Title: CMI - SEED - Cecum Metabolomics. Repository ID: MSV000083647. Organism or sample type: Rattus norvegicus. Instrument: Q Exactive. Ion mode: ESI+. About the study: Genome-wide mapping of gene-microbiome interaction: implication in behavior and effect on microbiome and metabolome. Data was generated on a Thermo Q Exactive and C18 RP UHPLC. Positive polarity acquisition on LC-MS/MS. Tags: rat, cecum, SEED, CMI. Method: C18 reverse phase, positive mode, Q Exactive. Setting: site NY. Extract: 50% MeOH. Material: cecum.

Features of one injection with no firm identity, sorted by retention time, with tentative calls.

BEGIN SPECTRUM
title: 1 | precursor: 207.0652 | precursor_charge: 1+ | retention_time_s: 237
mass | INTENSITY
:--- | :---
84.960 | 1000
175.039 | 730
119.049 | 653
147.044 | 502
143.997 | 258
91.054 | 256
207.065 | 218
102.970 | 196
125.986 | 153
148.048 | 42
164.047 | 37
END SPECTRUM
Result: The ion is C11H11O4+. Likely class: Cinnamic acids and derivatives. (p = 1.00).
Annotated peaks: m/z 91.054 C7H7+ | m/z 119.049 C8H7O+ (loss of C3H4O3) | m/z 147.044 C9H7O2+ (loss of C2H4O2) | m/z 175.039 C10H7O3+ (loss of CH4O) | m/z 207.065 precursor

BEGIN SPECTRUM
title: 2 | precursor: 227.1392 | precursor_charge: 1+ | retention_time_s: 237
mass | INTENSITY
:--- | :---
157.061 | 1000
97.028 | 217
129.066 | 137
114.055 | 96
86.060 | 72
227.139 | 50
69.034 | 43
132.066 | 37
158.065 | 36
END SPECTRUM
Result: Tentatively pentobarbital, CCCC(C)C1(CC)C(=O)NC(=O)NC1=O (C11H18N2O3, [M+H]+). (p = 0.57).
Ranked candidates for C11H18N2O3 [M+H]+: pentobarbital, CCCC(C)C1(CC)C(=O)NC(=O)NC1=O (0.57) | 5-ethyl-5-pentan-3-yl-1,3-diazinane-2,4,6-trione, CCC(CC)C1(CC)C(=O)NC(=O)NC1=O (0.06) | Amobarbital, CCC1(CCC(C)C)C(=O)N=C(O)NC1=O (0.06) | 5-ethyl-1-pentan-2-yl-1,3-diazinane-2,4,6-trione, CCCC(C)N1C(=O)NC(=O)C(CC)C1=O (0.05) | other (0.26)
Annotated peaks: m/z 69.034 C4H5O+ | m/z 86.060 C4H8NO+ | m/z 97.028 C5H5O2+ | m/z 114.055 C5H8NO2+ | m/z 129.066 C5H9N2O2+ (loss of C6H10O) | m/z 157.061 C6H9N2O3+ (loss of C5H10) | m/z 227.139 precursor

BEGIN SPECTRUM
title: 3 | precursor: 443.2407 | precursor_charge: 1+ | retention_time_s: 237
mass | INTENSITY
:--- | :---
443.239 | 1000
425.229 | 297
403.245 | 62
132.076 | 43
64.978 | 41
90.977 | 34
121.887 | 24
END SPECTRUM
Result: The ion is C24H36NaO6+. A better scan would help confirm this. (p = 0.94).
Annotated peaks: m/z 425.229 C24H34NaO5+ (loss of H2O) | m/z 443.239 precursor

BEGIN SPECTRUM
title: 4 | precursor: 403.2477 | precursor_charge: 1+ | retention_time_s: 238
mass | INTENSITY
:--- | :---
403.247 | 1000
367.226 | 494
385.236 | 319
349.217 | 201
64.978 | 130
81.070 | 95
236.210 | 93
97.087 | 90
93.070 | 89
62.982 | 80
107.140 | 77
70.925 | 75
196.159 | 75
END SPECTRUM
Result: C24H35O5+; most likely C24H34O5 as [M+H]+. No structure assigned. Likely class: Steroids and steroid derivatives. (p = 0.81).
Ranked candidates for C24H34O5 [M+H]+: Dehydrocholic acid, CC(CCC(=O)O)C1CCC2C3C(=O)CC4CC(=O)CCC4(C)C3CC(=O)C12C (0.09) | CC12CCC(O)CC1CCC1C2CCC2(C)C(c3ccoc(=O)c3)C(O)CC12O (0.06) | Bufogenin B, CC12CCC(O)CC1CCC1C2CCC2(C)C(c3ccc(=O)oc3)C(O)CC12O (0.06) | other (0.79)
Annotated peaks: m/z 81.070 C6H9+ | m/z 93.070 C7H9+ | m/z 349.217 C24H29O2+ (loss of 3 H2O) | m/z 367.226 C24H31O3+ (loss of 2 H2O) | m/z 385.236 C24H33O4+ (loss of H2O) | m/z 403.247 precursor

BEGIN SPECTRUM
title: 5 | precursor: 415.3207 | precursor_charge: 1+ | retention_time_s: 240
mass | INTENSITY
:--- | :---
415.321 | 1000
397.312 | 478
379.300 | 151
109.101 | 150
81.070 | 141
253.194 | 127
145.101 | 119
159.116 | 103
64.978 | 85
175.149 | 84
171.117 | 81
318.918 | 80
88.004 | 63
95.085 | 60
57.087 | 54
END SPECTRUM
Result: The ion is C27H43O3+.

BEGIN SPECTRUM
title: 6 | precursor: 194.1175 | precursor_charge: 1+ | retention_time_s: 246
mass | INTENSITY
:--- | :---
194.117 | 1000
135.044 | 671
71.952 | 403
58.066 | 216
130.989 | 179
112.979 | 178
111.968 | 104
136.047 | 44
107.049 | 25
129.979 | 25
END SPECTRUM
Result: C11H16NO2+; most likely C11H16NO2 as [M]+. No structure assigned. (p = 0.81).
Ranked candidates for C11H16NO2 [M]+: (4-carboxyphenyl)methyl-trimethylazanium, C[N+](C)(C)Cc1ccc(C(=O)O)cc1 (0.48) | (3-carboxyphenyl)methyl-trimethylazanium, C[N+](C)(C)Cc1cccc(C(=O)O)c1 (0.03) | other (0.49)
Annotated peaks: m/z 58.066 C3H8N+ | m/z 135.044 C8H7O2+ (loss of C3H9N) | m/z 194.117 precursor

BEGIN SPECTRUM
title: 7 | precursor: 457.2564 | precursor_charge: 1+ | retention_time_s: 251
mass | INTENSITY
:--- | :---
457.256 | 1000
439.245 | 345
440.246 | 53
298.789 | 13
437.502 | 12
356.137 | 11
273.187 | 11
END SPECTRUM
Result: The ion is C25H38NaO6+. A better scan would help confirm this. (p = 0.93).
Annotated peaks: m/z 439.245 C25H36NaO5+ (loss of H2O) | m/z 457.256 precursor

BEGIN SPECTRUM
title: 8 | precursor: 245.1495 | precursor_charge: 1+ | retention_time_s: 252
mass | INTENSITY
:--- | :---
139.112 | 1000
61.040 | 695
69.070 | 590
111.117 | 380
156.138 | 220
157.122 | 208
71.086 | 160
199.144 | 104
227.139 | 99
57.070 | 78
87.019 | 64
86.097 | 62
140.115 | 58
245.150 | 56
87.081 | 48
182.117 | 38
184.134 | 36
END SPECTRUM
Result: Tentatively 2-(carbamoylcarbamoyl)-2-ethyl-3-methylhexanoic acid, CCCC(C)C(CC)(C(=O)O)C(=O)NC(N)=O (C11H20N2O4, [M+H]+). (p = 0.67).
Ranked candidates for C11H20N2O4 [M+H]+: 2-(carbamoylcarbamoyl)-2-ethyl-3-methylhexanoic acid, CCCC(C)C(CC)(C(=O)O)C(=O)NC(N)=O (0.67) | other (0.33)
Annotated peaks: m/z 57.070 C4H9+ | m/z 69.070 C5H9+ | m/z 71.086 C5H11+ | m/z 86.097 C5H12N+ | m/z 87.019 C2H3N2O2+ | m/z 87.081 C5H11O+ | m/z 111.117 C8H15+ | m/z 139.112 C9H15O+ | m/z 156.138 C9H18NO+ (loss of C2H3NO3) | m/z 157.122 C9H17O2+ (loss of C2H4N2O2) | m/z 199.144 C10H19N2O2+ (loss of CH2O2) | m/z 227.139 C11H19N2O3+ (loss of H2O) | m/z 245.150 precursor
